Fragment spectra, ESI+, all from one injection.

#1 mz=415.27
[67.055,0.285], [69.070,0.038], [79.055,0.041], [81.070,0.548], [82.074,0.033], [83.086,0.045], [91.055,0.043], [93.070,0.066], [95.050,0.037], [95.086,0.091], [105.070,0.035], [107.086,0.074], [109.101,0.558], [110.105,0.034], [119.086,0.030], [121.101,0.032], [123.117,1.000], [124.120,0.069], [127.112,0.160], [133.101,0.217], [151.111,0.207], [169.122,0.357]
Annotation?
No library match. Formula: undetermined. Low-mass fragments fit 169.122 C10H17O2+, 151.111 C10H15O+, 133.101 C10H13+, 127.112 C8H15O+, 123.117 C9H15+, 109.101 C8H13+, 107.086 C8H11+, 95.086 C7H11+, 93.070 C7H9+. Retention 51.6 min.

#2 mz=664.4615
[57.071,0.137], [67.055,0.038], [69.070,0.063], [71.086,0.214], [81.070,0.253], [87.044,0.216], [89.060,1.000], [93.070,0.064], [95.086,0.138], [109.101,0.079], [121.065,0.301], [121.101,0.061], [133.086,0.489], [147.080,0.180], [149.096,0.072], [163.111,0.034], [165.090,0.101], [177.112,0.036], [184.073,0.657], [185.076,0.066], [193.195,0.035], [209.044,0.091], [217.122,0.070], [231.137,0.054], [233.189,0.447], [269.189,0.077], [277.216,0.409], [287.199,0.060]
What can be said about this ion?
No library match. Formula: undetermined. Low-mass fragments fit 149.096 C10H13O+, 147.080 C10H11O+, 133.086 C6H13O3+, 121.065 C8H9O+, 109.101 C8H13+, 95.086 C7H11+, 93.070 C7H9+, 89.060 C4H9O2+, 87.044 C4H7O2+. Possible markers: 133.086 (polyethylene glycol unit), 89.060 (polyethylene glycol unit). Retention 51.6 min.

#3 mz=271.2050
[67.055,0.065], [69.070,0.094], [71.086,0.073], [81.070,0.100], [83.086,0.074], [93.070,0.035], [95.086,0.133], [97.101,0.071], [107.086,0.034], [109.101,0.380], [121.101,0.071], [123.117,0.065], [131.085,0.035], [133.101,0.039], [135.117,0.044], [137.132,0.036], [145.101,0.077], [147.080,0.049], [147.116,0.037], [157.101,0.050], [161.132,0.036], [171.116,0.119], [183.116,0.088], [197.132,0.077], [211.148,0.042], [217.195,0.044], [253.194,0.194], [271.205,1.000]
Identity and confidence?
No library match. Formula: undetermined. Low-mass fragments fit 171.116 C13H15+, 161.132 C12H17+, 157.101 C12H13+, 147.116 C11H15+, 145.101 C11H13+, 137.132 C10H17+, 135.117 C10H15+, 133.101 C10H13+, 131.085 C10H11+, 123.117 C9H15+, 109.101 C8H13+, 107.086 C8H11+, 97.101 C7H13+, 95.086 C7H11+, 93.070 C7H9+. Retention 51.7 min.

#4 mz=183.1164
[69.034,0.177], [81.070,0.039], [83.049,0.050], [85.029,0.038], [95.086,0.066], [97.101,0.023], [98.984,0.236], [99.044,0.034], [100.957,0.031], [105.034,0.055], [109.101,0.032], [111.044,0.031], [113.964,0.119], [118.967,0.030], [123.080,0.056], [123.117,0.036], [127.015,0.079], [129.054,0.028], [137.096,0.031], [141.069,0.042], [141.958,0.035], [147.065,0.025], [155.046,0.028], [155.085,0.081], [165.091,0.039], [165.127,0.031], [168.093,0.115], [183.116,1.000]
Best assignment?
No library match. Formula: undetermined. Low-mass fragments fit 155.085 C12H11+, 141.069 C11H9+, 109.101 C8H13+, 95.086 C7H11+. Retention 51.7 min.

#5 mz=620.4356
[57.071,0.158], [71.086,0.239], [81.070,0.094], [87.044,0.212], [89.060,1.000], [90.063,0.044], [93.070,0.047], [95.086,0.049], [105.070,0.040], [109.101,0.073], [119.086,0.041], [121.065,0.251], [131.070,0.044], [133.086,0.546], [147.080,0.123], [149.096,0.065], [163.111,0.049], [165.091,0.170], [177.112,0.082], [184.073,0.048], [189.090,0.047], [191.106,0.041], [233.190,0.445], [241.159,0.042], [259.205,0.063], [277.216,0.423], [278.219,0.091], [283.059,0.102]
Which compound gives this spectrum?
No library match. Formula: undetermined. Low-mass fragments fit 149.096 C10H13O+, 133.086 C6H13O3+, 121.065 C8H9O+, 109.101 C8H13+. Possible markers: 133.086 (polyethylene glycol unit). Retention 51.7 min.

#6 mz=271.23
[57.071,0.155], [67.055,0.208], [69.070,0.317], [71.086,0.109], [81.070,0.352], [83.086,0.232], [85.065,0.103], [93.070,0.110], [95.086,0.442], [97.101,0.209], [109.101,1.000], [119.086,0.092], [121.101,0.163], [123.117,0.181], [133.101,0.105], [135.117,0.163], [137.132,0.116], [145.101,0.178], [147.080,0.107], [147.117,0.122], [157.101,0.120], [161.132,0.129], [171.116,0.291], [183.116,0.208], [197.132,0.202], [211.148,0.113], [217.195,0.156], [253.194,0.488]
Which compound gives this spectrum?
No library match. Formula: undetermined. Retention 51.6 min.

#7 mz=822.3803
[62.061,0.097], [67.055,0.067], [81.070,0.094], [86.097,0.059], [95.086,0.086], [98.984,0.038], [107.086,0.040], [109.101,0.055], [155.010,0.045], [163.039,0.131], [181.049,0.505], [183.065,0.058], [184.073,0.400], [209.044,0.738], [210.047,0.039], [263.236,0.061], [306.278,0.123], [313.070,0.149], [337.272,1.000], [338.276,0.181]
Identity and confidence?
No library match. Formula: undetermined. Low-mass fragments fit 109.101 C8H13+, 95.086 C7H11+. Retention 51.5 min.

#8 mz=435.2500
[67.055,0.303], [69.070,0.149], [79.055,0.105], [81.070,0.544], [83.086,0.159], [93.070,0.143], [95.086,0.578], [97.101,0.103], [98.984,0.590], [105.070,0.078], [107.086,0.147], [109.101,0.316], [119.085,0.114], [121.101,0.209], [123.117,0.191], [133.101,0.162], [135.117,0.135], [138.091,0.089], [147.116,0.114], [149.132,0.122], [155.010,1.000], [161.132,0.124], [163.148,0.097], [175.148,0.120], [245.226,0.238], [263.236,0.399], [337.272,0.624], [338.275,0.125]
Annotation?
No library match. Formula: undetermined. Low-mass fragments fit 163.148 C12H19+, 161.132 C12H17+, 149.132 C11H17+, 147.116 C11H15+, 138.091 C8H12NO+, 135.117 C10H15+, 133.101 C10H13+, 123.117 C9H15+, 119.085 C9H11+, 109.101 C8H13+, 107.086 C8H11+, 105.070 C8H9+, 97.101 C7H13+, 95.086 C7H11+, 93.070 C7H9+. Retention 51.6 min.

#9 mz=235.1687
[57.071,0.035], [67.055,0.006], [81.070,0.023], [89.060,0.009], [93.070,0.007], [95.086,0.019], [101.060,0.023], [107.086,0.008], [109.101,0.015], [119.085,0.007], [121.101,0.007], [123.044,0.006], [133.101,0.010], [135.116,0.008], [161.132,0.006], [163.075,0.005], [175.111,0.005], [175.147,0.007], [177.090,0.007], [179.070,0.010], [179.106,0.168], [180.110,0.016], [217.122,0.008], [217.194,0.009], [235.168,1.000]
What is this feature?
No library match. Formula: undetermined. Low-mass fragments fit 133.101 C10H13+, 109.101 C8H13+, 101.060 C5H9O2+, 95.086 C7H11+, 89.060 C4H9O2+. Retention 51.7 min.

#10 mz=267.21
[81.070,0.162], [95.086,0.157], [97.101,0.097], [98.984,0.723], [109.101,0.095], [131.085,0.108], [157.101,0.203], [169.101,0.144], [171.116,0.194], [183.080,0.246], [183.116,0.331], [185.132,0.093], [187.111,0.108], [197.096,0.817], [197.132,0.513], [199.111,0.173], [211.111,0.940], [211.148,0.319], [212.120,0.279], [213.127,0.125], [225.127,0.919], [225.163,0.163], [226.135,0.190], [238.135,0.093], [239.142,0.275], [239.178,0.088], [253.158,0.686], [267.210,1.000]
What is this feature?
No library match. Formula: undetermined. Low-mass fragments fit 171.116 C13H15+, 169.101 C13H13+, 157.101 C12H13+, 131.085 C10H11+, 109.101 C8H13+, 97.101 C7H13+, 95.086 C7H11+. Retention 51.5 min.

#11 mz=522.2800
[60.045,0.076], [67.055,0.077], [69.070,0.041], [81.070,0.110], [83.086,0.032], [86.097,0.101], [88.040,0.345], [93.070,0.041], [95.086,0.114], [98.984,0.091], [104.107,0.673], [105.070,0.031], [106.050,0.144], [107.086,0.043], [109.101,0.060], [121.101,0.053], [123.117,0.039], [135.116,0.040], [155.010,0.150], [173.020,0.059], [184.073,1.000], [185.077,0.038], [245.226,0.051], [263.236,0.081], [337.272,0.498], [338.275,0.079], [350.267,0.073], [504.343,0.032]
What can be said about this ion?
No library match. Formula: undetermined. Low-mass fragments fit 109.101 C8H13+, 106.050 C3H8NO3+, 104.107 C5H14NO+, 95.086 C7H11+, 88.040 C3H6NO2+, 86.097 C5H12N+. Possible markers: 104.107 (choline). Retention 51.7 min.

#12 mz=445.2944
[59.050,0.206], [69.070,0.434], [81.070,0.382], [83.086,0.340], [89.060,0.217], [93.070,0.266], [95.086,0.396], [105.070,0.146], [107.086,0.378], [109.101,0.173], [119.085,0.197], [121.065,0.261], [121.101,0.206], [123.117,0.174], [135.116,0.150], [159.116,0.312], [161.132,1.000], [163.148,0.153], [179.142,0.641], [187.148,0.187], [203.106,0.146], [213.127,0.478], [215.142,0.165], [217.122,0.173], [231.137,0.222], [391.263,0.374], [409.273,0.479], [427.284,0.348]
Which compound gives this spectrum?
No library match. Formula: undetermined. Low-mass fragments fit 163.148 C12H19+, 161.132 C12H17+, 159.116 C12H15+, 135.116 C10H15+, 123.117 C9H15+, 121.065 C8H9O+, 119.085 C9H11+, 109.101 C8H13+, 107.086 C8H11+, 105.070 C8H9+, 95.086 C7H11+, 93.070 C7H9+, 89.060 C4H9O2+. Possible markers: 89.060 (polyethylene glycol unit). Retention 51.8 min.

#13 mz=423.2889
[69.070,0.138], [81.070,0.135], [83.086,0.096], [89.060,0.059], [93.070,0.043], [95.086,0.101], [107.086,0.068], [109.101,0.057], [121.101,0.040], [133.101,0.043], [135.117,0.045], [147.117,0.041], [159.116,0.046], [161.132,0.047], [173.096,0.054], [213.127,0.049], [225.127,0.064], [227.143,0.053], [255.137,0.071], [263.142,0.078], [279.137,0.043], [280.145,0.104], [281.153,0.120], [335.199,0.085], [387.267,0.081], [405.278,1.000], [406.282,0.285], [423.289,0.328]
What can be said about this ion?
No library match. Formula: undetermined. Low-mass fragments fit 109.101 C8H13+, 107.086 C8H11+, 95.086 C7H11+, 89.060 C4H9O2+. Retention 51.5 min.

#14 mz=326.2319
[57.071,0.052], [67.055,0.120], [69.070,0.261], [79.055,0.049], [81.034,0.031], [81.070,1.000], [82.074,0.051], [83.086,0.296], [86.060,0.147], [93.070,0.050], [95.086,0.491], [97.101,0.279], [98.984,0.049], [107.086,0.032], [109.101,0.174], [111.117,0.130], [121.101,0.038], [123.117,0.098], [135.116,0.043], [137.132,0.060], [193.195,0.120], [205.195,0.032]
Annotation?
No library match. Formula: undetermined. Low-mass fragments fit 137.132 C10H17+, 123.117 C9H15+, 111.117 C8H15+, 109.101 C8H13+, 97.101 C7H13+, 95.086 C7H11+, 86.060 C4H8NO+. Retention 51.8 min.

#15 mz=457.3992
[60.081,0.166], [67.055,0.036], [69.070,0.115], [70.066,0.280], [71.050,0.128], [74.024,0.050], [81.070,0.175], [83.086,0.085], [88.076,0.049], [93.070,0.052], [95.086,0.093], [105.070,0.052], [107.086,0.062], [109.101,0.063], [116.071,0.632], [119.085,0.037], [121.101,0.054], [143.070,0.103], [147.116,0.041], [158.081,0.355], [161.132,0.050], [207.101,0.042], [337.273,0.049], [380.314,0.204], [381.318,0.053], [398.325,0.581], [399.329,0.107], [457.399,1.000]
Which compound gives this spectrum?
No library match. Formula: undetermined. Low-mass fragments fit 161.132 C12H17+, 158.081 C7H12NO3+, 147.116 C11H15+, 143.070 C7H11O3+, 119.085 C9H11+, 116.071 C5H10NO2+, 109.101 C8H13+, 107.086 C8H11+, 105.070 C8H9+, 95.086 C7H11+, 93.070 C7H9+, 88.076 C4H10NO+. Retention 51.6 min.

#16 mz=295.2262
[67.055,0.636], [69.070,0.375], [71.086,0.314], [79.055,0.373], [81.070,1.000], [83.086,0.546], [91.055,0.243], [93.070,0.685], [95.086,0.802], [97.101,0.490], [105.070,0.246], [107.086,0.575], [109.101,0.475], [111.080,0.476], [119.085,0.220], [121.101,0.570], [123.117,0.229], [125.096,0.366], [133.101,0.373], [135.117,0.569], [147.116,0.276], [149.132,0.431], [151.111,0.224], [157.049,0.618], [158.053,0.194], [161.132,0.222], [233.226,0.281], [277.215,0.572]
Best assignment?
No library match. Formula: undetermined. Low-mass fragments fit 161.132 C12H17+, 151.111 C10H15O+, 149.132 C11H17+, 147.116 C11H15+, 135.117 C10H15+, 133.101 C10H13+, 125.096 C8H13O+, 123.117 C9H15+, 119.085 C9H11+, 111.080 C7H11O+, 109.101 C8H13+, 107.086 C8H11+, 105.070 C8H9+, 97.101 C7H13+, 95.086 C7H11+, 93.070 C7H9+, 91.055 C7H7+. Possible markers: 91.055 (benzyl or tropylium). Retention 51.7 min.

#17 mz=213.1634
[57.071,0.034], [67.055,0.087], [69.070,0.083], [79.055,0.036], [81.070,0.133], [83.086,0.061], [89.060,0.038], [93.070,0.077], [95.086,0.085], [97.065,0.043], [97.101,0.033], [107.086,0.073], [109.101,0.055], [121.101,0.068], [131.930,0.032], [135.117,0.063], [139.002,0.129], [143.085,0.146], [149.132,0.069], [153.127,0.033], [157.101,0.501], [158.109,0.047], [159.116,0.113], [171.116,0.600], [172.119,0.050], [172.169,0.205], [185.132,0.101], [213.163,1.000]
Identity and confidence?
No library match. Formula: undetermined. Low-mass fragments fit 171.116 C13H15+, 159.116 C12H15+, 157.101 C12H13+, 143.085 C11H11+, 135.117 C10H15+, 109.101 C8H13+, 107.086 C8H11+, 97.101 C7H13+, 95.086 C7H11+, 93.070 C7H9+. Retention 51.6 min.

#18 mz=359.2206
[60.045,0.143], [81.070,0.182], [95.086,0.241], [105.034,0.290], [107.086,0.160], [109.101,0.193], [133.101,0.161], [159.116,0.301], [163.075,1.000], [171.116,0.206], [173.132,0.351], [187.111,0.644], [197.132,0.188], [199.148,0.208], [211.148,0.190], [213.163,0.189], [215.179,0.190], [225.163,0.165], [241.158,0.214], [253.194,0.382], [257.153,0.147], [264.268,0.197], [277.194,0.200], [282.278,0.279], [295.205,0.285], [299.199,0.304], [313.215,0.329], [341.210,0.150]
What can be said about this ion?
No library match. Formula: undetermined. Low-mass fragments fit 173.132 C13H17+, 171.116 C13H15+, 159.116 C12H15+, 133.101 C10H13+, 109.101 C8H13+, 107.086 C8H11+, 95.086 C7H11+. Retention 51.6 min.

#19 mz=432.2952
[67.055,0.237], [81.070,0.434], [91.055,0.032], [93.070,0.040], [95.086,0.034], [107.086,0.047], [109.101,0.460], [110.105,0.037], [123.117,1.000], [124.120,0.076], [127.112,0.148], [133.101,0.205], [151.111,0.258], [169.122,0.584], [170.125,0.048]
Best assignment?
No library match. Formula: undetermined. Low-mass fragments fit 169.122 C10H17O2+, 151.111 C10H15O+, 133.101 C10H13+, 127.112 C8H15O+, 123.117 C9H15+, 109.101 C8H13+. Retention 51.6 min.

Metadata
Sample origin: Aspergillus wentii
Mass spectrometer: Q Exactive
Title: FAC-MS A terreus
Keywords: FAC-MS
